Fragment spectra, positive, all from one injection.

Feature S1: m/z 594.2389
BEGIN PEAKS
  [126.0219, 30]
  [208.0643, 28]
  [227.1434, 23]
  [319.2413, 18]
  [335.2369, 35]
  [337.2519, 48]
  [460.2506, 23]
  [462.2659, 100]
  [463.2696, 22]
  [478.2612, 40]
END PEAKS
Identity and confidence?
Ion formula probably C26H44NO10S2+. Class: Steroids and steroid derivatives. Observed at 123 s.
Assigned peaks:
  m/z 126.0219 C2H8NO3S+
  m/z 208.0643 C7H14NO4S+
  m/z 227.1434 C16H19O+
  m/z 319.2413 C24H31+
  m/z 335.2369 C24H31O+
  m/z 337.2519 C24H33O+
  m/z 460.2506 C23H40O7S+•
Candidates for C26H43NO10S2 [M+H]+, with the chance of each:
  CC(CCC(=O)NCCS(=O)(=O)O)C1CCC2C3C(O)C=C4CC(OS(=O)(=O)O)CCC4(C)C3CC(O)C12C 0.30
  none of these 0.70

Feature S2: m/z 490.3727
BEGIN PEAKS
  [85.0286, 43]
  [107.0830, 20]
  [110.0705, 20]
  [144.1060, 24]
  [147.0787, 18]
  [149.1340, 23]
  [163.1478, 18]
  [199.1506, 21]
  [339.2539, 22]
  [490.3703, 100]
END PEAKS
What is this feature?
Ion formula probably C26H52NO7+. A better scan would help confirm this. Much of the strong signal is not assigned to this ion. Observed at 153 s.

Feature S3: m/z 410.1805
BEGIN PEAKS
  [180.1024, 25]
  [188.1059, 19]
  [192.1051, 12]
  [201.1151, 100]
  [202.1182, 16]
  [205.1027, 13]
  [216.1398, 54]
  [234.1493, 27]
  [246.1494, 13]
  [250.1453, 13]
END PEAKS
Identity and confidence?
Ion formula probably C20H28NO8+. A better scan would help confirm this. Observed at 121 s.
Assigned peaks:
  m/z 180.1024 C10H14NO2+
  m/z 188.1059 C12H14NO+
  m/z 201.1151 C13H15NO+•
  m/z 205.1027 C16H13+
  m/z 216.1398 C14H18NO+
  m/z 234.1493 C14H20NO2+
  m/z 246.1494 C15H20NO2+
  m/z 250.1453 C14H20NO3+

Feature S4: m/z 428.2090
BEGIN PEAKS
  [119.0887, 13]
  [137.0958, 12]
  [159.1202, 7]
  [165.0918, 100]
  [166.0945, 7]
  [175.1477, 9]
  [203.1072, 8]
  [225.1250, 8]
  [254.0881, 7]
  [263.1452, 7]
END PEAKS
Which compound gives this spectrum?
Ion formula probably C21H34NO6S+. Observed at 138 s.
Assigned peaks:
  m/z 119.0887 C6H15S+
  m/z 137.0958 C9H13O+
  m/z 159.1202 C9H19S+
  m/z 165.0918 C10H13O2+
  m/z 175.1477 C13H19+
  m/z 203.1072 C13H15O2+
  m/z 263.1452 C16H23OS+

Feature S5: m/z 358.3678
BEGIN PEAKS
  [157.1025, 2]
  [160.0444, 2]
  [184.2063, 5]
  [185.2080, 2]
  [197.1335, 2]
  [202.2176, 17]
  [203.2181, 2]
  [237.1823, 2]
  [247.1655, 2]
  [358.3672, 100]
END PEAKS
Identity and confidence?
Ion formula probably C22H48NO2+. Observed at 140 s.
Assigned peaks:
  m/z 184.2063 C12H26N+
  m/z 202.2176 C12H28NO+
  m/z 358.3672 precursor

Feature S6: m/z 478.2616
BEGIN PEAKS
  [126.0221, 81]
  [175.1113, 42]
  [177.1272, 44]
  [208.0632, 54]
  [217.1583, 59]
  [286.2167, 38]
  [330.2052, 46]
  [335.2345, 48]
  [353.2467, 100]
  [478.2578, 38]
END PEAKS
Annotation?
C26H40NO5S+; most likely C26H39NO5S as [M+H]+. No structure assigned. Observed at 153 s.
Assigned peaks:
  m/z 126.0221 C2H8NO3S+
  m/z 175.1113 C12H15O+
  m/z 177.1272 C12H17O+
  m/z 208.0632 C7H14NO4S+
  m/z 217.1583 C15H21O+
  m/z 286.2167 C19H28NO+
  m/z 330.2052 C20H28NO3+
  m/z 353.2467 C24H33O2+
  m/z 478.2578 precursor
Candidates, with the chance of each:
  CC(CCC(=O)NCCS(=O)(=O)O)C1CCC2C3C=CC4=CC(=O)CCC4(C)C3CCC12C as [M+H]+ (in silico) 0.17
  CC(CCC(=O)NCCS(=O)(=O)O)C1CCC2C3C(O)CC4=CC(=O)CCC4(C)C3CCC12C as [M+H-H2O]+ 0.06
  none of these 0.77

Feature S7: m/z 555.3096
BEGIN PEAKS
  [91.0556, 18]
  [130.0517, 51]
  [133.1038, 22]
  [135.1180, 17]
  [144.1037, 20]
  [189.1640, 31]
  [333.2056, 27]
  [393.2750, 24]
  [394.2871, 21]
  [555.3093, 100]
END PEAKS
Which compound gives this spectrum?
Ion formula probably C28H47N2O7S+. A better scan would help confirm this. Observed at 154 s.
Assigned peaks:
  m/z 130.0517 C8H6N2+•
  m/z 133.1038 C7H17S+
  m/z 135.1180 C10H15+
  m/z 189.1640 C14H21+
  m/z 333.2056 C20H29O4+
  m/z 393.2750 C22H37N2O4+
  m/z 555.3093 precursor

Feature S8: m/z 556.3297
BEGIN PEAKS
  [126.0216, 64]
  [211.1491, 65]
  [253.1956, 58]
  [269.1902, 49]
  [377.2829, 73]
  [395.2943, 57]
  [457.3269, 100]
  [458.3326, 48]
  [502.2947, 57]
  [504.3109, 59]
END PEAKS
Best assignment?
C29H50NO7S+; most likely C29H49NO7S as [M+H]+. No structure assigned. Observed at 142 s.
Assigned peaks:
  m/z 126.0216 C2H8NO3S+
  m/z 211.1491 C16H19+
  m/z 253.1956 C19H25+
  m/z 269.1902 C19H25O+
  m/z 377.2829 C27H37O+
  m/z 395.2943 C27H39O2+
  m/z 502.2947 C26H46O7S+•
Candidates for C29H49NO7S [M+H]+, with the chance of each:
  CC(=CCCC(C)C1CCC2C3C(O)C(O)C4CC(O)CCC4(C)C3CCC12C)C(=O)NCCS(=O)(=O)O (in silico) 0.07
  CC(CCCC(C)C1CCC2C3C(O)CC4CC(O)CCC4(C)C3CC(=O)C12C)C(=O)NCCS(=O)(=O)O (in silico) 0.03
  none of these 0.90

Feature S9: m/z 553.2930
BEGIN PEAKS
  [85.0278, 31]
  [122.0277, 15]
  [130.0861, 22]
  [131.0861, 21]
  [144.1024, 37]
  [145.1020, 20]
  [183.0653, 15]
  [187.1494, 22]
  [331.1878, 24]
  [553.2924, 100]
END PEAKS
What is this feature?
Low-mass fragments fit 145.1020 C11H13+, 144.1024 C7H14NO2+, 131.0861 C10H11+. Formula: undetermined. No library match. Observed at 149 s.

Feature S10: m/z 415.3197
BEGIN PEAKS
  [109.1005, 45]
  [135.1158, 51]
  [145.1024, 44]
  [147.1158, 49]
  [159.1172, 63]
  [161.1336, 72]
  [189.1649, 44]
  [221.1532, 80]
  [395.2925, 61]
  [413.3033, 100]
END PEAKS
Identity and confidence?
Composition C27H43O3+; not identified further. Observed at 157 s.
Assigned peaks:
  m/z 109.1005 C8H13+
  m/z 135.1158 C10H15+
  m/z 145.1024 C11H13+
  m/z 147.1158 C11H15+
  m/z 159.1172 C12H15+
  m/z 161.1336 C12H17+
  m/z 189.1649 C14H21+
  m/z 221.1532 C14H21O2+

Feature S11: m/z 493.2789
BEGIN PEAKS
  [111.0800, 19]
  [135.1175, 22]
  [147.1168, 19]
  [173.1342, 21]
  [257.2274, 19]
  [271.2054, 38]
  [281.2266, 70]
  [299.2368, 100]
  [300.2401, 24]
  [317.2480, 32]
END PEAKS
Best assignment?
Ion formula probably C27H41O8+. Class: Steroids and steroid derivatives. Observed at 141 s.
Assigned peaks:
  m/z 111.0800 C7H11O+
  m/z 135.1175 C10H15+
  m/z 147.1168 C11H15+
  m/z 257.2274 C19H29+
  m/z 271.2054 C19H27O+
  m/z 281.2266 C21H29+
  m/z 299.2368 C21H31O+
  m/z 317.2480 C21H33O2+
Candidates, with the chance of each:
  CC(=O)C1CCC2C3CC=C4CC(OC5OC(C(=O)O)C(O)C(O)C5O)CCC4(C)C3CCC12C as [M+H]+ (in silico) 0.09
  17alpha-hydroxypregnanolone glucuronide, CC(=O)C1(O)CCC2C3CCC4CC(OC5OC(C(=O)O)C(O)C(O)C5O)CCC4(C)C3CCC21C as [M+H-H2O]+ 0.03
  none of these 0.88

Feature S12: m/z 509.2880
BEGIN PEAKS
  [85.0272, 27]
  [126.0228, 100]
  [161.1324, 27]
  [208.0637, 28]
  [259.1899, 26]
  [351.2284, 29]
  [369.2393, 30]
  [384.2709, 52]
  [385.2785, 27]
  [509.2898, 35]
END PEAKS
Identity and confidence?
C23H45N2O8S+; most likely C23H44N2O8S as [M+H]+. No structure assigned. Observed at 132 s.
Assigned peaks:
  m/z 126.0228 C2H8NO3S+
  m/z 161.1324 C12H17+
  m/z 208.0637 C7H14NO4S+
  m/z 259.1899 C14H27O4+
  m/z 385.2785 C22H41O3S+
  m/z 509.2898 precursor
Candidates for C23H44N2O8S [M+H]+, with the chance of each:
  C[N+](C)(C)CC(CC(=O)[O-])OC(=O)CCCCCCCCCCCCC(=O)NCCS(=O)(=O)O (in silico) 0.19
  none of these 0.81

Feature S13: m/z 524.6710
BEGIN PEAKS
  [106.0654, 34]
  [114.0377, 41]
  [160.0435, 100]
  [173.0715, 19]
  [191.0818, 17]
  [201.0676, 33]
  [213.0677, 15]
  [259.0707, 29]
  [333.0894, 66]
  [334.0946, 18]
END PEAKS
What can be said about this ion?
Low-mass fragments fit 106.0654 C7H8N+. Formula: undetermined. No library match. Observed at 155 s.

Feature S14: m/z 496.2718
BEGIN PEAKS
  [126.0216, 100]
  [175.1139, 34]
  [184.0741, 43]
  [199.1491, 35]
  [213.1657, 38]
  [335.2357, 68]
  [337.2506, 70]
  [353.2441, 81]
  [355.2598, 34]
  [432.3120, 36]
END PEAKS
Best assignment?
Formula: undetermined. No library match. Observed at 139 s.

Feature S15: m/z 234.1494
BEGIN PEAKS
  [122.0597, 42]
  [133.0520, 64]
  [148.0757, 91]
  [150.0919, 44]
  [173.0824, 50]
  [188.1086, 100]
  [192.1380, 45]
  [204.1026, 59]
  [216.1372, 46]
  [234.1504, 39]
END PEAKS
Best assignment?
Composition C14H20NO2+; not identified further. Observed at 119 s.
Assigned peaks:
  m/z 122.0597 C7H8NO+
  m/z 133.0520 C8H7NO+•
  m/z 148.0757 C9H10NO+ (loss of C5H10O)
  m/z 150.0919 C9H12NO+ (loss of C5H8O)
  m/z 173.0824 C11H11NO+•
  m/z 192.1380 C12H18NO+ (loss of C2H2O)
  m/z 204.1026 C12H14NO2+ (loss of C2H6)
  m/z 216.1372 C14H18NO+ (loss of H2O)
  m/z 234.1504 precursor

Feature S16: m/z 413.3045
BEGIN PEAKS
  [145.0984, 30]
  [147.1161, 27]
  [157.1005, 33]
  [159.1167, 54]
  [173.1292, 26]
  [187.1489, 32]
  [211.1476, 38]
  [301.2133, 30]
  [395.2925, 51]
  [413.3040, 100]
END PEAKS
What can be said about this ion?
Composition C27H41O3+; not identified further. Class: Steroids and steroid derivatives. A better scan would help confirm this. Observed at 158 s.
Assigned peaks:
  m/z 147.1161 C11H15+
  m/z 157.1005 C12H13+
  m/z 159.1167 C12H15+
  m/z 187.1489 C14H19+
  m/z 211.1476 C16H19+
  m/z 395.2925 C27H39O2+ (loss of H2O)
  m/z 413.3040 precursor

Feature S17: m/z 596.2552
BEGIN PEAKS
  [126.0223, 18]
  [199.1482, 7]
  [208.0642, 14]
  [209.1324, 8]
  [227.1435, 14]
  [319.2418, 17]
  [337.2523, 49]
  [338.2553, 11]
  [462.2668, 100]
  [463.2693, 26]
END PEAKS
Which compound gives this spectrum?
[M+H]+ of C26H45NO10S2; a weak lead is 3-Sulfocholyltaurine, CC(CCC(=O)NCCS(=O)(=O)O)C1CCC2C3C(O)CC4CC(OS(=O)(=O)O)CCC4(C)C3CC(O)C12C or something close to it. Observed at 124 s.
Assigned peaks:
  m/z 126.0223 C2H8NO3S+
  m/z 199.1482 C15H19+
  m/z 208.0642 C7H14NO4S+
  m/z 209.1324 C16H17+
  m/z 227.1435 C16H19O+
  m/z 319.2418 C24H31+
  m/z 337.2523 C24H33O+
  m/z 462.2668 C22H40NO9+
Candidates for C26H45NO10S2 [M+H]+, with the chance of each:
  3-Sulfocholyltaurine, CC(CCC(=O)NCCS(=O)(=O)O)C1CCC2C3C(O)CC4CC(OS(=O)(=O)O)CCC4(C)C3CC(O)C12C 0.40
  CC(CCC(=O)NCCS(=O)(=O)O)C1CCC2C3C(OS(=O)(=O)O)CC4CC(O)CCC4(C)C3CC(O)C12C 0.13
  CC(CCC(=O)NCCS(=O)(=O)O)C1CCC2C3C(OS(=O)(=O)O)C(O)C4CC(O)CCC4(C)C3CCC12C 0.06
  none of these 0.41

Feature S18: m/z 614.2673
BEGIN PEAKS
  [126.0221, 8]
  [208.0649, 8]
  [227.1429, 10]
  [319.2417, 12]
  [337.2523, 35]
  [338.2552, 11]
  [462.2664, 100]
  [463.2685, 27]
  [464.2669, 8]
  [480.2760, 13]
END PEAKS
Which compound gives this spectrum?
Ion formula probably C26H48NO11S2+. Another ion of the same compound would help confirm this. Observed at 125 s.
Assigned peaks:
  m/z 126.0221 C2H8NO3S+
  m/z 208.0649 C7H14NO4S+
  m/z 227.1429 C16H19O+
  m/z 319.2417 C24H31+
  m/z 337.2523 C24H33O+

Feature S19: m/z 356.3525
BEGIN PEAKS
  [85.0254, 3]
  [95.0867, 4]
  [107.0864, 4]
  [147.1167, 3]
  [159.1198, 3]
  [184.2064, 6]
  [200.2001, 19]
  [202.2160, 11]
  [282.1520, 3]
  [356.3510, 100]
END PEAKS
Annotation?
Ion formula probably C22H46NO2+. Observed at 144 s.
Assigned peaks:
  m/z 95.0867 C7H11+
  m/z 107.0864 C8H11+
  m/z 147.1167 C11H15+
  m/z 184.2064 C12H26N+
  m/z 200.2001 C12H26NO+
  m/z 202.2160 C12H28NO+
  m/z 356.3510 precursor

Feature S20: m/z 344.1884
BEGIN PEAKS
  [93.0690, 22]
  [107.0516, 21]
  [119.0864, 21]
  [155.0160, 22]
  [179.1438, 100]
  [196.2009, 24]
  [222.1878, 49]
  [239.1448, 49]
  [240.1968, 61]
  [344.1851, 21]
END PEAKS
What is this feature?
Ion formula probably C17H30NO4S+. Observed at 150 s.
Assigned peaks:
  m/z 93.0690 C7H9+
  m/z 107.0516 C4H11OS+
  m/z 119.0864 C9H11+
  m/z 155.0160 C7H7O2S+
  m/z 179.1438 C12H19O+
  m/z 240.1968 C14H26NO2+
  m/z 344.1851 precursor

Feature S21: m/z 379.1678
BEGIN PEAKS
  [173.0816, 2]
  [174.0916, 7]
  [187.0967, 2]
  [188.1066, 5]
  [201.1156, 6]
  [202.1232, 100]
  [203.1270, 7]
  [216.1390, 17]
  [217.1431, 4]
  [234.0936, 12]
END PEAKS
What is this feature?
C19H27N2O4S+; most likely C19H26N2O4S as [M+H]+. No structure assigned. A better scan would help confirm this. Observed at 137 s.
Assigned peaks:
  m/z 174.0916 C11H12NO+
  m/z 188.1066 C12H14NO+
  m/z 202.1232 C13H16NO+
  m/z 216.1390 C14H18NO+
  m/z 234.0936 C13H16NOS+

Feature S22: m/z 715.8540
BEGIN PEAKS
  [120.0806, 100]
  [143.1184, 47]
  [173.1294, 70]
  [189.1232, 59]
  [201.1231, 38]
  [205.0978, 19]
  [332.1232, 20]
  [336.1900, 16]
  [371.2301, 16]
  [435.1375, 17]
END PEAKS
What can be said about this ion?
Low-mass fragments fit 143.1184 C7H15N2O+, 120.0806 C8H10N+. Often a marker: 120.0806 (phenylalanine immonium); isomers are possible. Formula: undetermined. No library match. Observed at 152 s.

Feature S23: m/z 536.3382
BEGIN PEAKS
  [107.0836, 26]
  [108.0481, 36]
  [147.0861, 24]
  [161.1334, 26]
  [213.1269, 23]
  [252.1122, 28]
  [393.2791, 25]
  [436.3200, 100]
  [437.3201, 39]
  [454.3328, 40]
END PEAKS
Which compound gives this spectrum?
Low-mass fragments fit 161.1334 C12H17+. Formula: undetermined. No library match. Observed at 149 s.

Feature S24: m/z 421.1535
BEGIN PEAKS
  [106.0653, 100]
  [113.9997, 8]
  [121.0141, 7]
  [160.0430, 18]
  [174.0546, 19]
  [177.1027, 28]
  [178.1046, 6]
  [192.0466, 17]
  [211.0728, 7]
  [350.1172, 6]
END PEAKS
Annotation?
[M+H]+ of C19H24N4O5S; a weak lead is CC(N)C(=O)NC(C(=O)NC1C(=O)N2C1SC(C)(C)C2C(=O)O)c1ccccc1 or something close to it. Class: Peptidomimetics. Observed at 120 s.
Assigned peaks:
  m/z 106.0653 C7H8N+
  m/z 160.0430 C6H10NO2S+
  m/z 174.0546 C10H8NO2+
  m/z 177.1027 C10H13N2O+
  m/z 211.0728 C9H11N2O4+
  m/z 350.1172 C16H20N3O4S+ (loss of C3H5NO)
Candidates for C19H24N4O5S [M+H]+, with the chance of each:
  CC(N)C(=O)NC(C(=O)NC1C(=O)N2C1SC(C)(C)C2C(=O)O)c1ccccc1 0.58
  none of these 0.42

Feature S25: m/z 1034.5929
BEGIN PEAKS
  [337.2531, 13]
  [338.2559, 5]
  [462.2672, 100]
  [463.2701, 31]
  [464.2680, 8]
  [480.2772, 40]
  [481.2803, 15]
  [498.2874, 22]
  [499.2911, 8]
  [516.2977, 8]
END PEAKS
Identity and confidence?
C46H92N5O16S2+; most likely C23H44N2O8S as [2M+NH4]+. No structure assigned. Another ion of the same compound would help confirm this. Observed at 136 s.

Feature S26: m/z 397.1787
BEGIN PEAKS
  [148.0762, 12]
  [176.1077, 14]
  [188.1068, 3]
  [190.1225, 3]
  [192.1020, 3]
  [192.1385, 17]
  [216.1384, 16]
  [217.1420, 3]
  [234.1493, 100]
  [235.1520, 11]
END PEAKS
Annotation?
Ion formula probably C19H29N2O5S+. Observed at 119 s.
Assigned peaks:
  m/z 148.0762 C9H10NO+
  m/z 176.1077 C11H14NO+
  m/z 192.1385 C12H18NO+
  m/z 216.1384 C14H18NO+
  m/z 234.1493 C14H20NO2+

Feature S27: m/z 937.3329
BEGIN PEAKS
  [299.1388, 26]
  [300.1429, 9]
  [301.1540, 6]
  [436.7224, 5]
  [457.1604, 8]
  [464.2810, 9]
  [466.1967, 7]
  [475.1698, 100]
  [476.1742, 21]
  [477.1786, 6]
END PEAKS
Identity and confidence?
[M+H]+ of C45H52N4O18; a weak lead is Bilirubin diglucuronide, C=CC1=C(C)C(=Cc2[nH]c(Cc3[nH]c(C=C4NC(=O)C(C)=C4C=C)c(C)c3CCC(=O)OC3OC(C(=O)O)C(O)C(O)C3O)c(CCC(=O)OC3OC(C(=O)O)C(O)C(O)C3O)c2C)NC1=O or something close to it. Observed at 144 s.
Assigned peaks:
  m/z 299.1388 C17H19N2O3+
  m/z 301.1540 C17H21N2O3+
  m/z 464.2810 C29H38NO4+
  m/z 466.1967 C25H28N3O6+
Candidates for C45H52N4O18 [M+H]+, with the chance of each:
  Bilirubin diglucuronide, C=CC1=C(C)C(=Cc2[nH]c(Cc3[nH]c(C=C4NC(=O)C(C)=C4C=C)c(C)c3CCC(=O)OC3OC(C(=O)O)C(O)C(O)C3O)c(CCC(=O)OC3OC(C(=O)O)C(O)C(O)C3O)c2C)NC1=O 0.29
  C=CC1=C(C)C(OC(=O)C2OC(O)C(O)C(O)C2O)=NC1=Cc1[nH]c(Cc2[nH]c(C=C3N=C(OC(=O)C4OC(O)C(O)C(O)C4O)C(C=C)=C3C)c(C)c2CCC(=O)O)c(CCC(=O)O)c1C 0.04
  none of these 0.67

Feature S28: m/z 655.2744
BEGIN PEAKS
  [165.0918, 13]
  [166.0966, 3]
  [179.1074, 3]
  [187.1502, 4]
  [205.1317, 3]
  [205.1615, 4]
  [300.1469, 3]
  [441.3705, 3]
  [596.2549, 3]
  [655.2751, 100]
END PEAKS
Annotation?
Ion formula probably C36H39N4O8+. A better scan would help confirm this. Observed at 156 s.
Assigned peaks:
  m/z 165.0918 C10H13O2+
  m/z 179.1074 C11H15O2+
  m/z 300.1469 C17H20N2O3+•
  m/z 596.2549 C35H36N2O7+•
  m/z 655.2751 precursor

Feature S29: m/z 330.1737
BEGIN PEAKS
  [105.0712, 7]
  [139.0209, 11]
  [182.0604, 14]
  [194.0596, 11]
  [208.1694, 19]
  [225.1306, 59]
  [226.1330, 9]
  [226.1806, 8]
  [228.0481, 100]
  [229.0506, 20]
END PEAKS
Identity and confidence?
Ion formula probably C16H28NO4S+. A better scan would help confirm this. Observed at 147 s.

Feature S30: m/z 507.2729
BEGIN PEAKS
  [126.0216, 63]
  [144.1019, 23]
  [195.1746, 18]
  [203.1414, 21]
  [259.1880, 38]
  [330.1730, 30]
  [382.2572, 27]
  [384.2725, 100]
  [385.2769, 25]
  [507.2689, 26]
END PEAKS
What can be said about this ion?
C23H43N2O8S+; most likely C23H42N2O8S as [M+H]+. No structure assigned. A better scan would help confirm this. Observed at 131 s.
Assigned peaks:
  m/z 126.0216 C2H8NO3S+
  m/z 144.1019 C7H14NO2+
  m/z 195.1746 C13H23O+
  m/z 330.1730 C16H28NO4S+
  m/z 382.2572 C21H36NO5+
  m/z 384.2725 C21H38NO5+
  m/z 507.2689 precursor

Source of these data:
Organism: Mus musculus
Mass spectrometer: impact
Study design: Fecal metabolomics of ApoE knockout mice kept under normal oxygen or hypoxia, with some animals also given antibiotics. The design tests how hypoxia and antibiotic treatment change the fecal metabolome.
Genotype: ApoE knockout
Material: feces
Title: ApoE-Knockout Mice Hypoxia Antibiotics
Tags: Fecal, Mouse, Hypoxia
